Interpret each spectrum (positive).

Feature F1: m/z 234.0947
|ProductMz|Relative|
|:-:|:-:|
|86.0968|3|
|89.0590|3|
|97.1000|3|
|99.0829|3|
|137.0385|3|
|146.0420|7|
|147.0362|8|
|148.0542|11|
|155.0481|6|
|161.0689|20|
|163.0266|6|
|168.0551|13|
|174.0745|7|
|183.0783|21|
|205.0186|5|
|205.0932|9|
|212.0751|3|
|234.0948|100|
Neutral losses: C2H4O2 to 174.0745. Fragments with one fitting formula: 89.0590 C4H9O2+. Eluted at 160 s.

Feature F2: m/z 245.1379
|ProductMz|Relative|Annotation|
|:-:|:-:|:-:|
|107.0845|12||
|119.0825|5||
|121.1008|100|C9H13+ loss of C3H8O5|
|122.1044|13||
|135.1177|9|C10H15+ loss of C2H6O5|
|136.1206|7||
|145.1014|22|C11H13+ loss of CH8O5|
|149.0957|6|C10H13O+ loss of C2H8O4|
|150.0999|5||
|163.1132|24||
|167.1144|5||
|181.1224|8|C11H17O2+ loss of CH2O2 + H2O|
|191.0416|5||
|191.1087|39||
|192.1100|6||
|209.1148|19||
|227.1281|63|C12H19O4+ loss of H2O|
|228.1315|13||
Ion formula probably C12H21O5+. This scan alone may not settle the call. Eluted at 161 s.

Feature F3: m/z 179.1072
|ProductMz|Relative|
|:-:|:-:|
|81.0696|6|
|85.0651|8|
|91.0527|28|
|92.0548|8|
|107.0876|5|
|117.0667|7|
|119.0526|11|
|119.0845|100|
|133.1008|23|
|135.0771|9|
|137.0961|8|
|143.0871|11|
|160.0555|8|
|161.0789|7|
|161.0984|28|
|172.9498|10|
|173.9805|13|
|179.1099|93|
Neutral losses: 2 H2O to 143.0871, CH2O2 to 133.1008. Fragments with one fitting formula: 133.1008 C10H13+, 85.0651 C5H9O+, 81.0696 C6H9+. Eluted at 163 s.

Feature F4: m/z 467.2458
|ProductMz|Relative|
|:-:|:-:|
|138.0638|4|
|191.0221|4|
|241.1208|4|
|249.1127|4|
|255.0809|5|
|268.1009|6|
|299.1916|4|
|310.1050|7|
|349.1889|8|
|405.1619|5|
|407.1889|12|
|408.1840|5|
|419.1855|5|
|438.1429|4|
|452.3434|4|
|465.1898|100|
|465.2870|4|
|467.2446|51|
Ion formula probably C19H40NaO11+. This ion alone may not settle the call. Eluted at 163 s.

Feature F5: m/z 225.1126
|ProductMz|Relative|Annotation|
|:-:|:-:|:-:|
|107.0817|7||
|119.0865|58|C9H11+ loss of C3H6O4|
|125.0596|23|C7H9O2+ loss of C5H8O2|
|126.0610|8||
|133.1001|20||
|134.1059|7||
|137.0996|29||
|138.1008|19||
|151.1045|9||
|161.0925|32||
|163.1082|7||
|165.0909|98|C10H13O2+ loss of C2H4O2|
|167.1121|8||
|179.1064|100|C11H15O2+ loss of CH2O2|
|180.1081|12||
|189.0896|18||
|190.1017|11||
|207.0942|10||
The ion is C12H17O4+. This scan alone may not settle the call. Eluted at 164 s.

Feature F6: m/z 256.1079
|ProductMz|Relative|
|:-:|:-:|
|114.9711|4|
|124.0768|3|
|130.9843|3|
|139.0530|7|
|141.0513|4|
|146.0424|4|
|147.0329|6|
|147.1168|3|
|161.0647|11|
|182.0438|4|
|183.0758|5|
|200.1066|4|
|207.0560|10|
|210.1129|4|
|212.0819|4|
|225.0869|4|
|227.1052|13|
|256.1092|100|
Fragments with one fitting formula: 147.1168 C11H15+, 124.0768 C7H10NO+. Eluted at 166 s.

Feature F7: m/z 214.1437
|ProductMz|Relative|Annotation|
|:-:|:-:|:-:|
|83.0866|15|C6H11+ loss of C5H9NO3|
|84.0890|6||
|98.0964|6|C6H12N+ loss of C5H8O3|
|125.9875|4||
|126.0910|100|C7H12NO+ loss of C4H8O2|
|148.0989|4||
|149.9386|6||
|151.1079|5||
|159.0992|7||
|166.0964|5||
|166.9913|6||
|184.0738|6||
|192.9716|5||
|194.9507|4||
|195.0664|5||
|196.1354|13||
|197.1279|7||
|214.1437|93|C11H20NO3+ (precursor)|
C11H20NO3+; most likely C11H19NO3 as [M+H]+. No structure assigned. This scan alone may not settle the call. Eluted at 167 s.

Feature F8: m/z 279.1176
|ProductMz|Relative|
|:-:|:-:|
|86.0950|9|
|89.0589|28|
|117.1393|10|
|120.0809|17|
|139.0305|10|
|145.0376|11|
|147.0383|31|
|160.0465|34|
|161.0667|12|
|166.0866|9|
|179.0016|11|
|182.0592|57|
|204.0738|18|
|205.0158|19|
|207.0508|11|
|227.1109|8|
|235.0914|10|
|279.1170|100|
Fragments with one fitting formula: 120.0809 C8H10N+, 117.1393 C6H17N2+, 89.0589 C4H9O2+. Often a marker: 120.0809 (phenylalanine immonium), 89.0589 (polyethylene glycol unit); isomers are possible. Eluted at 170 s.

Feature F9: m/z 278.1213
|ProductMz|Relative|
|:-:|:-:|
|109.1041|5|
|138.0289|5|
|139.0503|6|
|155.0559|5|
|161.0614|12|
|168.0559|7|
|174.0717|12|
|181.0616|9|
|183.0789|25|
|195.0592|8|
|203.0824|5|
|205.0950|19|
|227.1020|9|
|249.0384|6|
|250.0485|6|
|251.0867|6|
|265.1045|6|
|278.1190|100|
Fragments with one fitting formula: 139.0503 C6H7N2O2+. Eluted at 172 s.

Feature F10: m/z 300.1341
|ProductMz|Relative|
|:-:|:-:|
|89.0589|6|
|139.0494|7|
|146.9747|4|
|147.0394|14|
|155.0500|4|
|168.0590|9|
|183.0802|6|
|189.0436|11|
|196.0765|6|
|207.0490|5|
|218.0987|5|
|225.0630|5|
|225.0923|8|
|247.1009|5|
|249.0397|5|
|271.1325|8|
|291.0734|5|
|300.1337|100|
Ion formula probably C11H19ClN7O+. This scan alone may not settle the call. Eluted at 176 s.

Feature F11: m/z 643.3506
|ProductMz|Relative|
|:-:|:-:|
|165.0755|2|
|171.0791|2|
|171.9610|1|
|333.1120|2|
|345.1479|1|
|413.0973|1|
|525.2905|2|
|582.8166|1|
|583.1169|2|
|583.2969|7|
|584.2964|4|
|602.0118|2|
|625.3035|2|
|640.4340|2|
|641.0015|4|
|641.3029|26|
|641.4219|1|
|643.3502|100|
Ion formula probably C27H56NaO15+. This ion alone may not settle the call. Eluted at 181 s.

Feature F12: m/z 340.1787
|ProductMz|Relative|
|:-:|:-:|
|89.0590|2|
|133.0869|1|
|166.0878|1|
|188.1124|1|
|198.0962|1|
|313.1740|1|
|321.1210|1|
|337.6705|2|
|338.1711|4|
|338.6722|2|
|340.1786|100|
Fragments with one fitting formula: 133.0869 C6H13O3+, 89.0590 C4H9O2+. Often a marker: 133.0869 (polyethylene glycol unit), 89.0590 (polyethylene glycol unit); isomers are possible. Eluted at 183 s.

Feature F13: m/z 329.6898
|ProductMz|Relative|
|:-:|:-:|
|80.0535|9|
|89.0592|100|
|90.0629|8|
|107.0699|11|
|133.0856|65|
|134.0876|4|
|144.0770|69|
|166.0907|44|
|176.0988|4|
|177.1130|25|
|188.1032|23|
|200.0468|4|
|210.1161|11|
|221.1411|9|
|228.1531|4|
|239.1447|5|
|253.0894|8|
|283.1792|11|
Fragments with one fitting formula: 107.0699 C4H11O3+, 89.0592 C4H9O2+. Often a marker: 89.0592 (polyethylene glycol unit); isomers are possible. Eluted at 184 s.

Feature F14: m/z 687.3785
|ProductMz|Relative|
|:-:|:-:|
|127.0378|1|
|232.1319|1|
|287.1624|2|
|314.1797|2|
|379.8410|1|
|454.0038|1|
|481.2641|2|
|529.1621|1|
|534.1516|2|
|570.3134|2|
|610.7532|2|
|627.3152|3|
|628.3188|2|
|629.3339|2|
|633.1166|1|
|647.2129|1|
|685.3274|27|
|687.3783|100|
Ion formula probably C29H60NaO16+. This ion alone may not settle the call. Eluted at 186 s.

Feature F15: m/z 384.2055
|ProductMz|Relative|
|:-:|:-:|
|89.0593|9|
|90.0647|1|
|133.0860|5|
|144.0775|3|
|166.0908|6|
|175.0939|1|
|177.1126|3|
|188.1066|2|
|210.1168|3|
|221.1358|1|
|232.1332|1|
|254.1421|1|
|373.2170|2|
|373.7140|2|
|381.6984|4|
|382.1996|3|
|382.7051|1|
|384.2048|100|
Candidate ion formulas, none certain: C16H36NO5P2+ 0.08. Fragments with one fitting formula: 89.0593 C4H9O2+. Often a marker: 89.0593 (polyethylene glycol unit); isomers are possible. Eluted at 190 s.

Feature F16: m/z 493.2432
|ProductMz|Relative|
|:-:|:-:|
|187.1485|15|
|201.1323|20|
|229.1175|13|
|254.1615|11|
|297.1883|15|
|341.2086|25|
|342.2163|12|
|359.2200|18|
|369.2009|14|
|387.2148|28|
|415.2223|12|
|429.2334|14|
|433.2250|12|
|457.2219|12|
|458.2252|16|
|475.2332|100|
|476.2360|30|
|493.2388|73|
Candidate ion formulas, none certain: C25H32F3N4O3+ 0.31. Neutral losses: H2O to 475.2332, 2 H2O to 457.2219. Eluted at 195 s.

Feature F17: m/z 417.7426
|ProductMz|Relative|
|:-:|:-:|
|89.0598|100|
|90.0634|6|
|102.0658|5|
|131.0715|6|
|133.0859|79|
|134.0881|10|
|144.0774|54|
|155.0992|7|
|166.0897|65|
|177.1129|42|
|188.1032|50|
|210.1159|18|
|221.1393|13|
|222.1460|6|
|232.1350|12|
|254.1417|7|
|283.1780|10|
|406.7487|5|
Fragments with one fitting formula: 102.0658 C3H8N3O+, 89.0598 C4H9O2+. Often a marker: 89.0598 (polyethylene glycol unit); isomers are possible. Eluted at 197 s.

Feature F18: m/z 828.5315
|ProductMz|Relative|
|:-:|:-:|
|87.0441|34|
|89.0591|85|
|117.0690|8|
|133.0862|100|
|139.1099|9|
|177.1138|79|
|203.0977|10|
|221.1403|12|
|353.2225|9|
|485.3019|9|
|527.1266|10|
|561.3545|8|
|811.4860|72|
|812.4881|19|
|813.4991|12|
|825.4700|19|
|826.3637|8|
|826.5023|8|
Fragments with one fitting formula: 89.0591 C4H9O2+, 87.0441 C4H7O2+. Often a marker: 89.0591 (polyethylene glycol unit); isomers are possible. Eluted at 197 s.

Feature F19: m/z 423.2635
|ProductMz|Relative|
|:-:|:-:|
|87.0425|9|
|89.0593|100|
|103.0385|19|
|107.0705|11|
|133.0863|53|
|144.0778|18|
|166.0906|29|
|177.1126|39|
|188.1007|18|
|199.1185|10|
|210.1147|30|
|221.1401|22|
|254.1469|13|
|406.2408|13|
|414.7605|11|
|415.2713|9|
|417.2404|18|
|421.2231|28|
Fragments with one fitting formula: 107.0705 C4H11O3+, 103.0385 C4H7O3+, 89.0593 C4H9O2+. Often a marker: 89.0593 (polyethylene glycol unit); isomers are possible. Eluted at 198 s.

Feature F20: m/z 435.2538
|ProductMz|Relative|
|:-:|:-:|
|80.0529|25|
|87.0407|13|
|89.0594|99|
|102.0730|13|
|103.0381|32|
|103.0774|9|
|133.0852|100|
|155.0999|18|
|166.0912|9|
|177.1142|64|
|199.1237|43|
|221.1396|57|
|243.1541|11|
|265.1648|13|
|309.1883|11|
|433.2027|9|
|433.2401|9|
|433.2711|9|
Fragments with one fitting formula: 103.0381 C4H7O3+, 89.0594 C4H9O2+. Often a marker: 89.0594 (polyethylene glycol unit); isomers are possible. Eluted at 201 s.

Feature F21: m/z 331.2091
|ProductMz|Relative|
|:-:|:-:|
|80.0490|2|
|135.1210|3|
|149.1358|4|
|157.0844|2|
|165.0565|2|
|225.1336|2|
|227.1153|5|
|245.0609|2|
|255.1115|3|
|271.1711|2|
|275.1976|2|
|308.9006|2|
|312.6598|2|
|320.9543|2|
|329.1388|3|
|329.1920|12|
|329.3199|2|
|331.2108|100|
Fragments with one fitting formula: 80.0490 C5H6N+. Eluted at 201 s.

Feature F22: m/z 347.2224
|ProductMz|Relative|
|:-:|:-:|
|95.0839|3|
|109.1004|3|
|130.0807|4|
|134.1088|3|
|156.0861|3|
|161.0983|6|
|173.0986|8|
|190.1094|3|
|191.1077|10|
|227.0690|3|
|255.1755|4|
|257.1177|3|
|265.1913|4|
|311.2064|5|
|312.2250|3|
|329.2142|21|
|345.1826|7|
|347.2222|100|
Ion formula probably C21H31O4+. Eluted at 211 s.

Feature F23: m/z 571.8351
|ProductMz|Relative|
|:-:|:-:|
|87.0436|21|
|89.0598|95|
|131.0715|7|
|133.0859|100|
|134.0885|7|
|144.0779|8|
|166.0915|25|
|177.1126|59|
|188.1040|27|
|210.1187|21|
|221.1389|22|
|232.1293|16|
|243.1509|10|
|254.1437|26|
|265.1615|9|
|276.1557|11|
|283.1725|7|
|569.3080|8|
Fragments with one fitting formula: 89.0598 C4H9O2+, 87.0436 C4H7O2+. Often a marker: 89.0598 (polyethylene glycol unit); isomers are possible. Eluted at 213 s.

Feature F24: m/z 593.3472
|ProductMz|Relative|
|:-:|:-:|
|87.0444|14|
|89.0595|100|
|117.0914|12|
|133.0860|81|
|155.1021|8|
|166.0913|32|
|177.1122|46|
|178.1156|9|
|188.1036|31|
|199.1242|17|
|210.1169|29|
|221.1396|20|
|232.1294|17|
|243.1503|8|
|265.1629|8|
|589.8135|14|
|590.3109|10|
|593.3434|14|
Fragments with one fitting formula: 117.0914 C6H13O2+, 89.0595 C4H9O2+, 87.0444 C4H7O2+. Often a marker: 89.0595 (polyethylene glycol unit); isomers are possible. Eluted at 215 s.

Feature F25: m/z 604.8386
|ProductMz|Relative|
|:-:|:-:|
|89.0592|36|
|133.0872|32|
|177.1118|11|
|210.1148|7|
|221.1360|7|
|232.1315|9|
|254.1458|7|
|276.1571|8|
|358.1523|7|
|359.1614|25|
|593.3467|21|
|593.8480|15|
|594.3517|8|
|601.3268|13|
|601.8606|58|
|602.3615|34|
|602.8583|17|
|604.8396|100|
Fragments with one fitting formula: 89.0592 C4H9O2+. Often a marker: 89.0592 (polyethylene glycol unit); isomers are possible. Eluted at 216 s.

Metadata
Organism or sample type: Homo sapiens
Acquired on: maXis impact HD
Preparation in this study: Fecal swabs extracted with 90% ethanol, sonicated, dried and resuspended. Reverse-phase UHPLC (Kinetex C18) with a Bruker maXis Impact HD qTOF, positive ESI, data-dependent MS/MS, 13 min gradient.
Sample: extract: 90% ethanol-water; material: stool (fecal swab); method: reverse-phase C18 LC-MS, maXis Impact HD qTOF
Study: American Gut Phase 1 - Metabolomics
Keywords: human, stool, fecal, metabolome
